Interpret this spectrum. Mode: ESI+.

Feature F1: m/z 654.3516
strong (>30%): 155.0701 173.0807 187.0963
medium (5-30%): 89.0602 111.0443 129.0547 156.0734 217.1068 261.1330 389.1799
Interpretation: Small ions: 89.0602 C4H9O2+. Candidate ion formulas, none certain: C33H52NO12+ 0.26. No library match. Eluted at 4.7 min.

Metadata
Organism or sample type: Homo sapiens
Instrument: Q Exactive
Preparation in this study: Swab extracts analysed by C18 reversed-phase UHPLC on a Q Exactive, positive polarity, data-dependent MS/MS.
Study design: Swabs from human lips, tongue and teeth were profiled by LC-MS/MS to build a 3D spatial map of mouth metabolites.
Material: mouth swab
Method: C18 RP-UHPLC, Q Exactive, positive mode
Study: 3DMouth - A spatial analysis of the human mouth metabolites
